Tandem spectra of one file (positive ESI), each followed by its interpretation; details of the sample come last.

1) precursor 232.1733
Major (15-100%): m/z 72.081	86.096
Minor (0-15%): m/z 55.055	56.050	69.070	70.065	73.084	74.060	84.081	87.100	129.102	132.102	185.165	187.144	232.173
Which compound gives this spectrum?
Likely formula C11H22N2O3 ([M+H]+, ion C11H23N2O3+). The selected precursor is its M+1 isotope peak. Observed at 54 s.

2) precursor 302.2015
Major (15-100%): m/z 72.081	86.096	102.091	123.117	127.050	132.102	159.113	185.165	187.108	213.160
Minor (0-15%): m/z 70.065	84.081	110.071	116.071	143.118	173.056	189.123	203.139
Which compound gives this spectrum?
Fragments with one fitting formula: 123.117 C9H15+, 86.096 C5H12N+, 84.081 C5H10N+, 72.081 C4H10N+, 70.065 C4H8N+. Observed at 54 s.

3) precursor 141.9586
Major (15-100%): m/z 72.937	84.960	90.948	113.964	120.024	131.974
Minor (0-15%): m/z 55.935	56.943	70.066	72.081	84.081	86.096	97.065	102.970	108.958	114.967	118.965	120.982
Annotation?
Reads as inorganic or metal-containing ion. Observed at 55 s.

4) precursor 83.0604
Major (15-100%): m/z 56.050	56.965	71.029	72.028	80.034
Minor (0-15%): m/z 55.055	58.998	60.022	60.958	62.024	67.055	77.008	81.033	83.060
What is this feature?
Tentative composition C4H7N2+. This spectrum alone may not be enough to confirm it. Much of the strong signal is not assigned to this ion. Observed at 57 s.

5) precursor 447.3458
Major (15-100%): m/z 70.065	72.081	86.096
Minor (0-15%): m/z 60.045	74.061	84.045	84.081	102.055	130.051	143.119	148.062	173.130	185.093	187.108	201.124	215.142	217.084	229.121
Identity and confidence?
Fragments with one fitting formula: 102.055 C4H8NO2+, 86.096 C5H12N+, 84.081 C5H10N+, 84.045 C4H6NO+, 74.061 C3H8NO+, 72.081 C4H10N+, 70.065 C4H8N+, 60.045 C2H6NO+. Observed at 58 s.

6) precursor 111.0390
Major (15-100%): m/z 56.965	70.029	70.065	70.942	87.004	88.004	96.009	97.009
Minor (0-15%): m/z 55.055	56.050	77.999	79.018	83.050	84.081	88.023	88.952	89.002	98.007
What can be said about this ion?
Unassigned. Observed at 58 s.

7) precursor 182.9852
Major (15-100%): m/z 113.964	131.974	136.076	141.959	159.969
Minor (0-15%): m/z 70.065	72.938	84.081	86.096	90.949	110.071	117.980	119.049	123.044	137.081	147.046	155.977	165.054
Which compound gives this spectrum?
Reads as iron adduct ion (FeC5H7N2O2+). Observed at 58 s.

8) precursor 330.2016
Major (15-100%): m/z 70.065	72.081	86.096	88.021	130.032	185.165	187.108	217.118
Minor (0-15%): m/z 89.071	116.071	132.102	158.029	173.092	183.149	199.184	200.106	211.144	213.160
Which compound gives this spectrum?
Likely formula C15H27N3O5 ([M+H]+, ion C15H28N3O5+). Observed at 59 s.
Assigned peaks: 217.118 = C9H17N2O4+; 213.160 = C11H21N2O2+; 211.144 = C11H19N2O2+; 200.106 = C13H14NO+; 187.108 = C8H15N2O3+; 185.165 = C10H21N2O+; 183.149 = C10H19N2O+; 173.092 = C7H13N2O3+; 132.102 = C6H14NO2+; 116.071 = C5H10NO2+; 89.071 = C3H9N2O+; 86.096 = C5H12N+; 72.081 = C4H10N+; 70.065 = C4H8N+

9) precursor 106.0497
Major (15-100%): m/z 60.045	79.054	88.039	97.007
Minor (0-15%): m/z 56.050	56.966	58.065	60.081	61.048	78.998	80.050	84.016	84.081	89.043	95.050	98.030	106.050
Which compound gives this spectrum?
[M+H]+ of C3H7NO3, probably SERINE, NC(CO)C(=O)O. Class: Carboxylic acids and derivatives. A better scan would help confirm this. Observed at 60 s.
Ranked candidates for C3H7NO3 [M+H]+: SERINE, NC(CO)C(=O)O (0.79); something else (0.21)
Assigned peaks: 106.050 = C3H8NO3+ precursor; 88.039 = C3H6NO2+ loss of H2O; 60.045 = C2H6NO+ loss of CH2O2

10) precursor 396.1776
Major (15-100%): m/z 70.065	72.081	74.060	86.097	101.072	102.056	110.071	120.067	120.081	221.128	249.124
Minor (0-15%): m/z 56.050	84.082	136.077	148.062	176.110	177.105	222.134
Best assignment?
Tentatively Thr-Phe-Glu, CC(O)C(N)C(=O)NC(Cc1ccccc1)C(=O)NC(CCC(=O)O)C(=O)O or a related isomer (C18H25N3O7, [M+H]+). A better scan would help confirm this. Observed at 60 s.
Ranked candidates for C18H25N3O7 [M+H]+: Thr-Phe-Glu, CC(O)C(N)C(=O)NC(Cc1ccccc1)C(=O)NC(CCC(=O)O)C(=O)O (0.61); Phe-Thr-Glu, CC(O)C(NC(=O)C(N)Cc1ccccc1)C(=O)NC(CCC(=O)O)C(=O)O (0.03); something else (0.36)
Assigned peaks: 249.124 = C13H17N2O3+; 221.128 = C12H17N2O2+; 120.081 = C8H10N+; 120.067 = C4H10NO3+; 110.071 = C5H8N3+; 102.056 = C4H8NO2+; 101.072 = C4H9N2O+; 86.097 = C5H12N+; 84.082 = C5H10N+; 74.060 = C3H8NO+; 72.081 = C4H10N+; 70.065 = C4H8N+; 56.050 = C3H6N+

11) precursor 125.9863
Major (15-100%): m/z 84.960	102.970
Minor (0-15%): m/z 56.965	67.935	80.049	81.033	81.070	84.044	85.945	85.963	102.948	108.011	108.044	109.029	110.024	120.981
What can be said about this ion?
Reads as calcium adduct ion (CaC3H4NO2+). Observed at 63 s.

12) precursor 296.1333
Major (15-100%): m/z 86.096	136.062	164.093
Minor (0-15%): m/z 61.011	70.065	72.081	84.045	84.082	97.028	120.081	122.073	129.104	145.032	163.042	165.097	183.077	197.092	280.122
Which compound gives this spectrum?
Tentatively N6,N6-Dimethyladenosine, CN(C)c1ncnc2c1ncn2C1OC(CO)C(O)C1O or a related isomer (C12H17N5O4, [M+H]+). Observed at 64 s.
Ranked candidates for C12H17N5O4 [M+H]+: n6-ethyladenosine, CCNc1ncnc2c1ncn2C1OC(CO)C(O)C1O (0.30); N6,N6-Dimethyladenosine, CN(C)c1ncnc2c1ncn2C1OC(CO)C(O)C1O (0.07); something else (0.63)
Assigned peaks: 164.093 = C7H10N5+; 136.062 = C5H6N5+; 86.096 = C5H12N+

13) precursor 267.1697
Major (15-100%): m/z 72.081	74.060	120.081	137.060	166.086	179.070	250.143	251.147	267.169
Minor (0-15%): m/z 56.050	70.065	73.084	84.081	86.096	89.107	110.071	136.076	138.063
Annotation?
[M+H]+ of C14H22N2O3; best candidate, uncertain: COc1cc(CCC(=O)NCCCCN)ccc1O. Class: Phenols. Observed at 64 s.
Ranked candidates for C14H22N2O3 [M+H]+: COc1cc(CCC(=O)NCCCCN)ccc1O (0.51); COc1ccc(CCC(=O)NCCCCN)cc1O (in silico) (0.04); something else (0.45)
Assigned peaks: 267.169 = C14H23N2O3+ precursor; 250.143 = C14H20NO3+ loss of NH3; 179.070 = C10H11O3+ loss of C4H12N2; 166.086 = C9H12NO2+; 137.060 = C8H9O2+; 120.081 = C8H10N+; 89.107 = C4H13N2+; 86.096 = C5H12N+; 74.060 = C3H8NO+; 72.081 = C4H10N+; 70.065 = C4H8N+

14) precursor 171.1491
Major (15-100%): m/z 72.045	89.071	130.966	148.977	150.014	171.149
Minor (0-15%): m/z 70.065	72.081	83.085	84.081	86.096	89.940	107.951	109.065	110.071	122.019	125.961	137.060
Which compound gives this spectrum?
Tentatively 3-Cyclohexyl-1,1-dimethylurea, CN(C)C(=O)NC1CCCCC1 or a related isomer (C9H18N2O, [M+H]+). Observed at 65 s.
Ranked candidates for C9H18N2O [M+H]+: 3-Cyclohexyl-1,1-dimethylurea, CN(C)C(=O)NC1CCCCC1 (0.39); something else (0.61)
Assigned peaks: 171.149 = C9H19N2O+ precursor; 89.071 = C3H9N2O+ loss of C6H10; 86.096 = C5H12N+ loss of C4H7NO; 84.081 = C5H10N+ loss of C4H9NO; 83.085 = C6H11+ loss of C3H8N2O; 72.081 = C4H10N+ loss of C5H9NO; 72.045 = C3H6NO+ loss of C6H13N; 70.065 = C4H8N+

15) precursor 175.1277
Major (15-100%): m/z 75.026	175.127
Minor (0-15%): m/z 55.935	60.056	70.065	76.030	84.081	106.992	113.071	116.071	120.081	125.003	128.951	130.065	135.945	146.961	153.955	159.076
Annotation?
Tentative composition C8H19N2S+. Observed at 65 s.
Assigned peaks: 175.127 = C8H19N2S+ precursor; 84.081 = C5H10N+ loss of C3H9NS; 75.026 = C3H7S+; 70.065 = C4H8N+

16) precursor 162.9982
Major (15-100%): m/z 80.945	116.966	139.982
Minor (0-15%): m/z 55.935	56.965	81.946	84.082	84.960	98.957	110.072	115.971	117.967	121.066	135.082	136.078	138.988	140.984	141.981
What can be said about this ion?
Reads as inorganic or metal-containing ion. Observed at 65 s.

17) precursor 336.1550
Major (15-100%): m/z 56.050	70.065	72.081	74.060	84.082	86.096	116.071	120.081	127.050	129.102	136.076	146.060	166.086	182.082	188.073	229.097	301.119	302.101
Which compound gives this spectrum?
Tentative composition C16H22N3O5+. Observed at 66 s.
Assigned peaks: 301.119 = C16H17N2O4+ loss of H2O + NH3; 229.097 = C13H13N2O2+; 182.082 = C9H12NO3+; 166.086 = C9H12NO2+; 146.060 = C9H8NO+; 136.076 = C8H10NO+; 129.102 = C6H13N2O+; 127.050 = C5H7N2O2+; 120.081 = C8H10N+; 116.071 = C5H10NO2+; 86.096 = C5H12N+; 84.082 = C5H10N+; 74.060 = C3H8NO+; 72.081 = C4H10N+; 70.065 = C4H8N+; 56.050 = C3H6N+

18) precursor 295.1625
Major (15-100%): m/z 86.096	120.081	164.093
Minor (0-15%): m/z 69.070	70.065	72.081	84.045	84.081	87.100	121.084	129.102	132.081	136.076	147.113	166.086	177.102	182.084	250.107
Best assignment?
Likely H-Leu-Tyr-OH, CC(C)CC(N)C(=O)NC(Cc1ccc(O)cc1)C(=O)O or a close isomer (C15H22N2O4, [M+H]+). Observed at 68 s.
Ranked candidates for C15H22N2O4 [M+H]+: Ile-Tyr, CCC(C)C(N)C(=O)NC(Cc1ccc(O)cc1)C(=O)O (0.27); H-Leu-Tyr-OH, CC(C)CC(N)C(=O)NC(Cc1ccc(O)cc1)C(=O)O (0.11); something else (0.62)
Assigned peaks: 250.107 = C13H16NO4+ loss of C2H7N; 177.102 = C10H13N2O+; 166.086 = C9H12NO2+; 164.093 = C6H14NO4+; 147.113 = C6H15N2O2+; 136.076 = C8H10NO+; 132.081 = C9H10N+; 129.102 = C6H13N2O+; 120.081 = C8H10N+; 86.096 = C5H12N+; 84.081 = C5H10N+; 84.045 = C4H6NO+; 72.081 = C4H10N+; 70.065 = C4H8N+; 69.070 = C5H9+

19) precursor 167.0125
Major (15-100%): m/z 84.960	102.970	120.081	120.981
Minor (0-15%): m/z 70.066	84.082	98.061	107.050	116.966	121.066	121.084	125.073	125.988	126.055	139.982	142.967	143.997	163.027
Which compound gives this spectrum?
Reads as calcium adduct ion (CaC5H7N2O2+). Observed at 71 s.

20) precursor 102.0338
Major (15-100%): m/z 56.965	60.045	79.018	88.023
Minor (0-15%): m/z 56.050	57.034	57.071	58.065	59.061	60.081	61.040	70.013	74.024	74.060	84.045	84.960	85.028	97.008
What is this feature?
No annotation. Observed at 73 s.

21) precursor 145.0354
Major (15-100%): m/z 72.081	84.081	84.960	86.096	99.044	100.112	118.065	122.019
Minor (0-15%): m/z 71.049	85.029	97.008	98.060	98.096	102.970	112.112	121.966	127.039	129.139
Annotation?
Fragments with one fitting formula: 85.029 C4H5O2+. Observed at 73 s.

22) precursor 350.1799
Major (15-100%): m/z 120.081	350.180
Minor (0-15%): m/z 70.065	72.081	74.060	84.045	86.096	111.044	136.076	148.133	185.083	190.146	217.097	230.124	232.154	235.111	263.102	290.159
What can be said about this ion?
Tentative composition C15H28NO8+. Observed at 76 s.
Assigned peaks: 350.180 = C15H28NO8+ precursor; 290.159 = C13H24NO6+ loss of C2H4O2; 232.154 = C11H22NO4+; 148.133 = C7H18NO2+; 136.076 = C8H10NO+; 120.081 = C8H10N+; 111.044 = C6H7O2+; 86.096 = C5H12N+; 84.045 = C4H6NO+; 74.060 = C3H8NO+; 72.081 = C4H10N+; 70.065 = C4H8N+

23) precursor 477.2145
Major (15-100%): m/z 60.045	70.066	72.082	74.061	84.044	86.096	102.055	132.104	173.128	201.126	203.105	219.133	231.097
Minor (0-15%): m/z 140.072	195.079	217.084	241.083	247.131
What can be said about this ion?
Tentative composition C19H33N4O10+. A better scan would help confirm this. Observed at 77 s.
Assigned peaks: 241.083 = C10H13N2O5+; 231.097 = C9H15N2O5+; 219.133 = C9H19N2O4+; 173.128 = C8H17N2O2+; 140.072 = C7H10NO2+; 102.055 = C4H8NO2+; 86.096 = C5H12N+; 84.044 = C4H6NO+; 74.061 = C3H8NO+; 72.082 = C4H10N+; 70.066 = C4H8N+; 60.045 = C2H6NO+

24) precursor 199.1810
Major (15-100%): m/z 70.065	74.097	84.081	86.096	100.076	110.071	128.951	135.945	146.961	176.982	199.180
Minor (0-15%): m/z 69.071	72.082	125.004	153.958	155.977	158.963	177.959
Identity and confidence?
Likely formula C11H22N2O ([M+H]+, ion C11H23N2O+). Observed at 78 s.
Ranked candidates for C11H22N2O [M+H]+: 3-cyclohexyl-1,1-diethylurea, CCN(CC)C(=O)NC1CCCCC1 (0.28); 3-(cyclopentylmethyl)-1,1-diethylurea, CCN(CC)C(=O)NCC1CCCC1 (0.03); something else (0.69)
Assigned peaks: 199.180 = C11H23N2O+ precursor; 100.076 = C5H10NO+ loss of C6H13N; 86.096 = C5H12N+; 84.081 = C5H10N+; 74.097 = C4H12N+; 72.082 = C4H10N+; 70.065 = C4H8N+; 69.071 = C5H9+

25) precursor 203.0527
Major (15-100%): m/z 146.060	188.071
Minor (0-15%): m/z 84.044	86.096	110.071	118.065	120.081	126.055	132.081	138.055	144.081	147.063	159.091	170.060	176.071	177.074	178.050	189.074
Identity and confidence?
Reads as calcium adduct ion (CaC6H15N2OS+). Observed at 79 s.

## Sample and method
Source: Mus musculus
Instrument: Q-Exactive
Study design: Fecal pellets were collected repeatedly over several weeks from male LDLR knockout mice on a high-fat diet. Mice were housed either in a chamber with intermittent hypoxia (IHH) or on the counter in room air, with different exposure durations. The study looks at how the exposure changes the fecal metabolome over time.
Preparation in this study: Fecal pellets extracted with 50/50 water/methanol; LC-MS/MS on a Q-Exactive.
Genotype: LDLR knockout
Material: feces
Latitude and longitude as deposited: 32.84 N, 117.26 W
Treatment: room air control
Setting: On counter
Medium: high-fat diet
Cage: 11
Dose: 4 weeks
Time: collection 6
Extract: 50/50 water/methanol
Title: Mouse Fecal Metabolites
